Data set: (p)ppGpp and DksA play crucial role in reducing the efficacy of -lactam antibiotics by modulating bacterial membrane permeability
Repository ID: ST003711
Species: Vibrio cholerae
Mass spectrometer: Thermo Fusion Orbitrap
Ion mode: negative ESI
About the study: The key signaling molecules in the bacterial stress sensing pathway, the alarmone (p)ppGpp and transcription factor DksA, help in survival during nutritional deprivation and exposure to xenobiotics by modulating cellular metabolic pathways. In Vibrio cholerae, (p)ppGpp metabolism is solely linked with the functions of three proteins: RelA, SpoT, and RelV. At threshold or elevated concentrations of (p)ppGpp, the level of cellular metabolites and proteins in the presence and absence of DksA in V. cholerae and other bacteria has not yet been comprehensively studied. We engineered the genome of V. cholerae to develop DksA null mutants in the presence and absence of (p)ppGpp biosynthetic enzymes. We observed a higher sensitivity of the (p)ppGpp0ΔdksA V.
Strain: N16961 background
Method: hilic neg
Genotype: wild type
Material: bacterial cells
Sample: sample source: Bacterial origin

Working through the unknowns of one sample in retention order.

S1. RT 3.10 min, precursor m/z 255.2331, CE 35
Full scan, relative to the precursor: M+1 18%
59.014[122] = C2H3O2-, 63.041[11], 133.991[11], 219.845[21], 227.952[13], 251.820[16], 255.233[999] = C16H31O2- precursor
ID: Best ion formula, uncertain: C16H31O2-.

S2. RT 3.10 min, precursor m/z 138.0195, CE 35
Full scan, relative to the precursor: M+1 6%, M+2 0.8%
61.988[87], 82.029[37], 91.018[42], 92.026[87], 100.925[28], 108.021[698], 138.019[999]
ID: The ion is C6H4NO3-.

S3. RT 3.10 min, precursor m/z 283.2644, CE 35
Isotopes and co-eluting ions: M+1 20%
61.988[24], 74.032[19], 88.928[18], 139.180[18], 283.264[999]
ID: Best ion formula, uncertain: C18H35O2-.

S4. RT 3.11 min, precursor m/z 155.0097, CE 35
59.014[999] = C2H3O2- (C3N2O2 lost), 76.969[26], 111.020[170] = C4H3N2O2- (CO2 lost)
ID: C5H3N2O4-; most likely C5H4N2O4 as [M-H]-. No structure assigned. The spectrum may be mixed.
Ranked candidates for C5H4N2O4 [M-H]-: Orotic acid, O=C(O)c1cc(O)nc(O)n1 (0.15); none of these (0.85)

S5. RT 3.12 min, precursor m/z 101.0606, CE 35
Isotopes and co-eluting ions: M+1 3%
51.983[114], 57.034[241] = C3H5O- (C2H4O lost), 59.013[999] = C2H3O2- (C3H6 lost), 101.060[255] = C5H9O2- precursor
ID: C5H9O2-; most likely C5H10O2 as [M-H]-. No structure assigned. This scan alone may not settle the call.

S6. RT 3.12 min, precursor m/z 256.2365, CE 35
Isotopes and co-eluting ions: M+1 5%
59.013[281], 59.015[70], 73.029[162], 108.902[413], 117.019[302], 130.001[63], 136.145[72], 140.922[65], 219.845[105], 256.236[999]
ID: The ion is C16H31O2-. The selected precursor is its M+1 isotope peak.

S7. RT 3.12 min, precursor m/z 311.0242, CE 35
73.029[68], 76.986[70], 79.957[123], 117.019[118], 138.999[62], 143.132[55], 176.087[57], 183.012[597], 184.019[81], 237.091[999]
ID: Formula: undetermined. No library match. The spectrum may be mixed.

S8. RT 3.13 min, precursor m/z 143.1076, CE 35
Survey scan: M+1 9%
59.014[999] = C2H3O2- (C6H12 lost), 66.033[24], 95.070[31], 143.107[843] = C8H15O2- precursor
ID: C8H15O2-; most likely C8H16O2 as [M-H]-. No structure assigned.
Ranked candidates for C8H16O2 [M-H]-: Hexyl acetate, CCCCCCOC(C)=O (0.25); none of these (0.75)

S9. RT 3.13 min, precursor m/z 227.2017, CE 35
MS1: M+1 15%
59.013[148] = C2H3O2-, 114.055[35], 128.110[34], 227.201[999] = C14H27O2- precursor
ID: C14H27O2-; most likely C14H28O2 as [M-H]-. No structure assigned.
Ranked candidates for C14H28O2 [M-H]-: Dodecyl acetate, CCCCCCCCCCCCOC(C)=O (0.25); none of these (0.75)

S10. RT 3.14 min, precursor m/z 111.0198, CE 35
50.974[234], 55.957[244], 62.919[273], 67.030[999] = C3H3N2- (CO2 lost), 70.013[228]
ID: C4H3N2O2-; most likely C4H4N2O2 as [M-H]-. No structure assigned. This scan alone may not settle the call. The spectrum may be mixed.
Ranked candidates for C4H4N2O2 [M-H]-: 3H-imidazole-4-carboxylic acid, O=C(O)c1c[nH]cn1 (0.20); 1H-pyrazole-5-carboxylic acid, O=C(O)c1cc[nH]n1 (0.03); Uracil, O=c1cc[nH]c(=O)[nH]1 (0.03); none of these (0.74)

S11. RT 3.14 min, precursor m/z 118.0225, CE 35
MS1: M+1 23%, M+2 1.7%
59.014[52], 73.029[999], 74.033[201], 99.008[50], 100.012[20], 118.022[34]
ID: Best ion formula, uncertain: C4H5O4-. The selected precursor is its M+1 isotope peak.

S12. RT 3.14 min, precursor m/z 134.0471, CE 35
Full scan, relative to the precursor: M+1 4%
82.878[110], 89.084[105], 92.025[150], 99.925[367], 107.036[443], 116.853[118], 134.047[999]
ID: The ion is C5H4N5-. This scan alone may not settle the call.

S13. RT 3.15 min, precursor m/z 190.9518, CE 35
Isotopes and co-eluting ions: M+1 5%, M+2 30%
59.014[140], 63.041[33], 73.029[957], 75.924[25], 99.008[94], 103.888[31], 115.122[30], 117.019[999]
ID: Formula: undetermined. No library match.

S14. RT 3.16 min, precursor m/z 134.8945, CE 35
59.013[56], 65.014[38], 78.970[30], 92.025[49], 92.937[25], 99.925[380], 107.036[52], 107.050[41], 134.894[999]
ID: Formula: undetermined. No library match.

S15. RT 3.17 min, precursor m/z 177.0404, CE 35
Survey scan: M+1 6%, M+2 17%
57.034[141] = C3H5O-, 59.013[153] = C2H3O2-, 68.989[119], 73.029[200] = C3H5O2-, 87.008[999] = C3H3O3- (C3H6O3 lost), 92.900[131], 108.843[107], 110.855[126], 116.133[122], 117.019[234] = C4H5O4- (C2H4O2 lost), 128.855[147], 133.065[139], 149.097[137], 170.129[138]
ID: The ion is C6H9O6-. This scan alone may not settle the call.

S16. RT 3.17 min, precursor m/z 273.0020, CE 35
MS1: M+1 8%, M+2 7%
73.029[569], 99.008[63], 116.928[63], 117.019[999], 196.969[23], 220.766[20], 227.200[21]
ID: Formula candidates: C6H10O10P- (score 0.88, explains 62%). Top candidate: [M-H]- of C6H11O10P. If C6H10O10P-: fragment formulas: 117.019 C4H5O4-, 99.008 C4H3O3-, 73.029 C3H5O2-. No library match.

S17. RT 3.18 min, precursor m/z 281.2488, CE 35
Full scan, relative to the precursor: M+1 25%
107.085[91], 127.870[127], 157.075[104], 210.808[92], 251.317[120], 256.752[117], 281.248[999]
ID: Best ion formula, uncertain: C18H33O2-.

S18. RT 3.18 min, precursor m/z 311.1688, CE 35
66.032[70], 73.029[102] = C3H5O2-, 117.019[218], 183.012[632] = C8H7O3S-, 184.019[75] = C8H8O3S-•, 237.091[362], 246.084[56], 311.168[999] = C17H27O3S- precursor
ID: C17H27O3S-; most likely C17H28O3S as [M-H]-. No structure assigned. Class: Benzene and substituted derivatives. This scan alone may not settle the call. The spectrum may be mixed.
Ranked candidates for C17H28O3S [M-H]-: 4-undecan-3-ylbenzenesulfonic acid, CCCCCCCCC(CC)c1ccc(S(=O)(=O)O)cc1 (0.12); 4-undecan-6-ylbenzenesulfonic acid, CCCCCC(CCCCC)c1ccc(S(=O)(=O)O)cc1 (0.10); C11-LAS, CCCCCCC(CCCC)c1ccc(S(=O)(=O)O)cc1 (0.06); 4-undecan-2-ylbenzenesulfonic acid, CCCCCCCCCC(C)c1ccc(S(=O)(=O)O)cc1 (0.06); none of these (0.66)

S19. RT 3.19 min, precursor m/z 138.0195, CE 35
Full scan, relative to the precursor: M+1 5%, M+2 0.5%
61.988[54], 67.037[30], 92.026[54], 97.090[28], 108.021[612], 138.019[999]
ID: C6H4NO3-; most likely C6H5NO3 as [M-H]-. No structure assigned.

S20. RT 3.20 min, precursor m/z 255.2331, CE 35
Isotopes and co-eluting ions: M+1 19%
59.014[179] = C2H3O2-, 69.095[13], 82.111[14], 158.940[14], 219.845[69], 220.870[13], 255.233[999] = C16H31O2- precursor
ID: Best ion formula, uncertain: C16H31O2-.
Ranked candidates for C16H32O2 [M-H]-: tetradecan-2-yl acetate, CCCCCCCCCCCCC(C)OC(C)=O (0.07); Tetradecyl acetate, CCCCCCCCCCCCCCOC(C)=O (0.04); none of these (0.89)

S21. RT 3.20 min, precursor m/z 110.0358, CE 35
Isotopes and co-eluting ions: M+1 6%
50.967[86], 53.081[92], 62.927[92], 67.030[999] = C3H3N2- (HNCO lost), 85.110[105], 92.999[91], 93.002[120], 98.097[98], 110.036[495] = C4H4N3O- precursor
ID: C4H4N3O-; most likely C4H5N3O as [M-H]-. No structure assigned. This scan alone may not settle the call.

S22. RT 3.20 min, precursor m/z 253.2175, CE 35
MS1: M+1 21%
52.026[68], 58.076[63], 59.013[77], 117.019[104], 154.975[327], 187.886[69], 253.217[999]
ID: Best ion formula, uncertain: C16H29O2-.

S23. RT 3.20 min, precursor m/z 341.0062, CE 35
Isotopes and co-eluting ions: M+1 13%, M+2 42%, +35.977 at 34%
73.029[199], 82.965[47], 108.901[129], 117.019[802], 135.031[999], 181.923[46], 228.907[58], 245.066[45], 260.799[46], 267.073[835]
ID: Formula: undetermined. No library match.

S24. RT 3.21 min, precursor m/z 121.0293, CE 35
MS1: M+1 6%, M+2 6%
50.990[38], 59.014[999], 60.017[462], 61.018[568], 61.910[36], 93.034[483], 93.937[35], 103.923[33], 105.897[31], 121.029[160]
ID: C7H5O2-; most likely C7H6O2 as [M-H]-. No structure assigned.

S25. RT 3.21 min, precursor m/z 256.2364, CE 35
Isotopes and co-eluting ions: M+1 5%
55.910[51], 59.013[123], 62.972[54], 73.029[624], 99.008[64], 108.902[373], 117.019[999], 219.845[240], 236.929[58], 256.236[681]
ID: Best ion formula, uncertain: C16H31O2-. The selected precursor is its M+1 isotope peak.

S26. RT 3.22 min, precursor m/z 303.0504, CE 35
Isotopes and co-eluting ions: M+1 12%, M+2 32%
92.025[25], 108.020[20], 117.019[35], 135.031[999] = C5H3N4O- from *n1cnc2c(=O)nc[nH]c21, 154.974[35], 267.073[742] = C10H11N4O5- (HCl lost)
ID: [M+Cl]- of C10H12N4O5, probably Inosine, O=c1nc[nH]c2c1ncn2C1OC(CO)C(O)C1O.
Ranked candidates for C10H12N4O5 [M+Cl]-: Inosine, O=c1nc[nH]c2c1ncn2C1OC(CO)C(O)C1O (0.78); none of these (0.22)

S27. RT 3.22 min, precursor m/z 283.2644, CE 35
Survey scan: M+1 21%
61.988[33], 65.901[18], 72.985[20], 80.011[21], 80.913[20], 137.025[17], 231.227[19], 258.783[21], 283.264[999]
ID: Best ion formula, uncertain: C18H35O2-.

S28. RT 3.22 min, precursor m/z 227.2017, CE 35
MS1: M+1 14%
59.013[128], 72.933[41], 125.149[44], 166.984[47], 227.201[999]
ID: C14H27O2-; most likely C14H28O2 as [M-H]-. No structure assigned.

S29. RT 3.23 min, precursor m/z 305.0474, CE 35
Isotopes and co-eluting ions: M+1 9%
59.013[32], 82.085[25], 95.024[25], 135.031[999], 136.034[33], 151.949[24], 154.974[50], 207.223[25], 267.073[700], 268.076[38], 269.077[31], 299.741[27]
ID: C10H12ClN4O5-; most likely C10H13ClN4O5 as [M-H]-. No structure assigned. The selected precursor is its M+2 isotope peak.
